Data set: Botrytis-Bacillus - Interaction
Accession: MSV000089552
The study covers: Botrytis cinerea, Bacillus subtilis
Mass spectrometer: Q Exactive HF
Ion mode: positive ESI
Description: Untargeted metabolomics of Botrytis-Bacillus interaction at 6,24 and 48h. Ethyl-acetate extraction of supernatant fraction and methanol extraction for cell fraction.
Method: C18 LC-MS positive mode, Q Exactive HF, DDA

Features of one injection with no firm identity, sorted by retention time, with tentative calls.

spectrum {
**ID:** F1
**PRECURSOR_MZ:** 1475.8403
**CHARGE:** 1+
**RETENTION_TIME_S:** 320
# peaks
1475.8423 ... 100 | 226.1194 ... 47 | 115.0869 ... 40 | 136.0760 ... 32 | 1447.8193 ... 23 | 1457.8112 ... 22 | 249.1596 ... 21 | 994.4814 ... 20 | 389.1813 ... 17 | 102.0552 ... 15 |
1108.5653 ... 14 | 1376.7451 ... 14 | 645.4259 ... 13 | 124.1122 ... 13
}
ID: Likely formula C74H114N12O19 ([M+H]+, ion C74H115N12O19+). Likely class: Peptidomimetics. Confidence 0.89.
Possible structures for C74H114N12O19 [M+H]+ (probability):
SNA-60-367-17, CCC(C)C1N=C(O)C(Cc2ccc(O)cc2)N=C(O)C(CCC(N)=O)N=C(O)C2CCCN2C(=O)C(C(C)C)N=C(O)C(CCC(=O)O)N=C(O)C(C(C)O)N=C(O)C(NC(=O)C(CCCN)NC(=O)C(CCC(=O)O)NC(=O)CCCCCCCCCCCCC(C)C)Cc2ccc(cc2)OC1=O: 0.19
SNA-60-367-18, CCCCCCCCCCCCCCCC(=O)NC(CCC(=O)O)C(=O)NC(CCCN)C(=O)NC1Cc2ccc(cc2)OC(=O)C(C(C)CC)N=C(O)C(Cc2ccc(O)cc2)N=C(O)C(CCC(N)=O)N=C(O)C2CCCN2C(=O)C(C(C)C)N=C(O)C(CCC(=O)O)N=C(O)C(C(C)O)N=C1O: 0.16
none of these: 0.65

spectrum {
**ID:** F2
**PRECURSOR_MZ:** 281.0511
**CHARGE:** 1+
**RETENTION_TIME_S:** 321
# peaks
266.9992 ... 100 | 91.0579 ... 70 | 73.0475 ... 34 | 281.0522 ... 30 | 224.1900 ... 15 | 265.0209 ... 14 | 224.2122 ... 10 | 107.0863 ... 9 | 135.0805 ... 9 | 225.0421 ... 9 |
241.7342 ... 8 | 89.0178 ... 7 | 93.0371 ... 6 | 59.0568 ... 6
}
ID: Likely siloxane background ion. Confidence 0.95.

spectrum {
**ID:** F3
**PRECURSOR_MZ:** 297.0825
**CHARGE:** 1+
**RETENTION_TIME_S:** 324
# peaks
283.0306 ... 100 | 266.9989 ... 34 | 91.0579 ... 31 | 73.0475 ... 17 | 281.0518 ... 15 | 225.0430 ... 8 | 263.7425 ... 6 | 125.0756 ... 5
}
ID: Reads as iron adduct ion (FeC10H25O4S+). Confidence 0.68.

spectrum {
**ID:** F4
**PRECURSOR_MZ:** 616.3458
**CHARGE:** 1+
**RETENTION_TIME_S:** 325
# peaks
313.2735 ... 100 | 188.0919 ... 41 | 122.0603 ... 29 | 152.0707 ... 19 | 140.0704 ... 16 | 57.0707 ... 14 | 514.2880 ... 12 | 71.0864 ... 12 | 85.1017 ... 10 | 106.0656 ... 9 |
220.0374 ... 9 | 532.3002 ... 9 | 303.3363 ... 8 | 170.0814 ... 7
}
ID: Likely formula C27H54NO12P ([M+H]+, ion C27H55NO12P+). Likely class: Glycerophospholipids. Confidence 0.95.
Possible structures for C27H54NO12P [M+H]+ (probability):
CCCCCCCCCCCCCCCC(=O)OCC(O)COP(=O)(O)OCCNCC1(O)OCC(O)C(O)C1O: 0.24
CCCCCCCCCCCCCCCC(=O)OC(CO)COP(=O)(O)OCCNCC1(O)OCC(O)C(O)C1O: 0.09
none of these: 0.67

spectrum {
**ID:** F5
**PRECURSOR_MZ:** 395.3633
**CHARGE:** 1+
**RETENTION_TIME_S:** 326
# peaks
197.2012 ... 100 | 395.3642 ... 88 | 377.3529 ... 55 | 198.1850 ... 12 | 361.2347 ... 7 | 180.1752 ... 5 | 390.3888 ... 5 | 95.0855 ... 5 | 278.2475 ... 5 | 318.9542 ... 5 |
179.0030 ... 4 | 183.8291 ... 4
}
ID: Best ion formula, uncertain: C24H47N2O2+. Confidence 0.78.
Possible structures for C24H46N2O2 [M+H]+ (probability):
1,14-diazacyclohexacosane-2,15-dione, O=C1CCCCCCCCCCCNC(=O)CCCCCCCCCCCN1: 0.35
none of these: 0.65

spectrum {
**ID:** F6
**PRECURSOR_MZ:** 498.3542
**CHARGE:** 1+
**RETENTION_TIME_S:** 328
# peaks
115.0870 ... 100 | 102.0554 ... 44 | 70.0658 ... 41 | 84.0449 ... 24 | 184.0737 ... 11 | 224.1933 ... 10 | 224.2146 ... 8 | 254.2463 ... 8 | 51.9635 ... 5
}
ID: Best ion formula, uncertain: C26H48N3O6+. Confidence 0.82.

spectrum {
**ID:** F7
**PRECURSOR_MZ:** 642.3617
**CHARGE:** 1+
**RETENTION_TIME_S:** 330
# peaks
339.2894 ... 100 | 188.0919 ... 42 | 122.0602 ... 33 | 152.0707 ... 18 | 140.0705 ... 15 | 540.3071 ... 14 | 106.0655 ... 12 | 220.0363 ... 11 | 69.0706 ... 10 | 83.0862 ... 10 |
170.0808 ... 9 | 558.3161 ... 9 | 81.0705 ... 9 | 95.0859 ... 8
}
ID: Small ions: 152.0707 C8H10NO2+, 122.0602 C7H8NO+, 106.0655 C7H8N+, 83.0862 C6H11+, 69.0706 C5H9+.

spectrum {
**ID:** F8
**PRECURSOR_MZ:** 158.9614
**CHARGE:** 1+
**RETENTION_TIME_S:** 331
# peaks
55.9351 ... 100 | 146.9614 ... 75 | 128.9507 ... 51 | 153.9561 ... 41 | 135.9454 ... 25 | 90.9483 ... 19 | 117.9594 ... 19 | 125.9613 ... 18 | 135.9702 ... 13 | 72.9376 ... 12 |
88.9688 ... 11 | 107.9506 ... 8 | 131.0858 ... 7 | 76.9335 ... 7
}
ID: Likely inorganic or metal-containing ion. Confidence 0.80.

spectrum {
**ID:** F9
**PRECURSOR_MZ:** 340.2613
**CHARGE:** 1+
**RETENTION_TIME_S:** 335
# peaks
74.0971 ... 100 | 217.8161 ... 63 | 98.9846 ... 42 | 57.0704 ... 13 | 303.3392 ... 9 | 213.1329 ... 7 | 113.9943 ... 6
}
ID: Small ions: 74.0971 C4H12N+, 57.0704 C4H9+.

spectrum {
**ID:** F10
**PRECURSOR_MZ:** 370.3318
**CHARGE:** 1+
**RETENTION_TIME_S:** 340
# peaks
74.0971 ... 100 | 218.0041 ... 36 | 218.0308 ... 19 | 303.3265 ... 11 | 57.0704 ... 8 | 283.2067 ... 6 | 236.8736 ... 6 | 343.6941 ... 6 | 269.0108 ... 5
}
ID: Likely formula C22H43NO3 ([M+H]+, ion C22H44NO3+). Confidence 0.73.

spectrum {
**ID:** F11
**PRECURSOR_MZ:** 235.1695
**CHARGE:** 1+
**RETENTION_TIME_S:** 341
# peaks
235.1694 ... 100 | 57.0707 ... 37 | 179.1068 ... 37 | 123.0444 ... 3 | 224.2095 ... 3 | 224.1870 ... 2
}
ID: Likely 3,5-Ditert-butyl-4-hydroxybenzaldehyde, CC(C)(C)c1cc(C=O)cc(C(C)(C)C)c1O (C15H22O2, [M+H]+). Confidence 0.88.
Possible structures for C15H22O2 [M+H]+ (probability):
3,5-Ditert-butyl-4-hydroxybenzaldehyde, CC(C)(C)c1cc(C=O)cc(C(C)(C)C)c1O: 0.88
3,5-Di-tert-butylsalicylaldehyde, CC(C)(C)c1cc(C=O)c(O)c(C(C)(C)C)c1: 0.06
none of these: 0.06

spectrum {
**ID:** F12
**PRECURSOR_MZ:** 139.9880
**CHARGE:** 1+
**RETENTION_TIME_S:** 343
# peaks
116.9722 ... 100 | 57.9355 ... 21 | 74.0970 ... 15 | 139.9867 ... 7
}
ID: Likely inorganic or metal-containing ion. Confidence 0.65.

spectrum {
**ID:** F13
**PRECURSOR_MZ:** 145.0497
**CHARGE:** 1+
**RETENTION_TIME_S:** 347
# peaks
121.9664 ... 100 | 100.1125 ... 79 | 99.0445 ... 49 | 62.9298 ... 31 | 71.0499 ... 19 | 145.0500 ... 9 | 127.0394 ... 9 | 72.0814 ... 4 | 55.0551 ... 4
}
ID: Ion formula C6H9O4+; adduct and structure open. May be an in-source fragment. Some main peaks are unassigned, so the spectrum may be mixed.

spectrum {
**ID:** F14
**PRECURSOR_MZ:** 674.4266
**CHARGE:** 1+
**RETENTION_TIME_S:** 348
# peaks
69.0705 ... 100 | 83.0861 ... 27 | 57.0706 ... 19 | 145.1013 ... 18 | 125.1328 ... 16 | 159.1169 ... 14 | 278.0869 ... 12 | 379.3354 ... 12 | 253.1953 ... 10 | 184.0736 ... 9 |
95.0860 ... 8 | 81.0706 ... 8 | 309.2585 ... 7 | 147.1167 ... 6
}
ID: Small ions: 159.1169 C12H15+, 145.1013 C11H13+, 125.1328 C9H17+, 83.0861 C6H11+, 69.0705 C5H9+.

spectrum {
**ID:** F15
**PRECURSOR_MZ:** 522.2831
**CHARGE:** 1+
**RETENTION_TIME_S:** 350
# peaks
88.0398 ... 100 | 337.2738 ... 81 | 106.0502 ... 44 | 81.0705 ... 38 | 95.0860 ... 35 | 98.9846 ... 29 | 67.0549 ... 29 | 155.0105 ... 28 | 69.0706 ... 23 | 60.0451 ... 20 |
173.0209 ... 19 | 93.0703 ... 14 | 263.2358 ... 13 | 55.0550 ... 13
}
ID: Tentatively the lipid LPS 18:2 (C24H44NO9P, [M+H]+). Confidence 0.65.
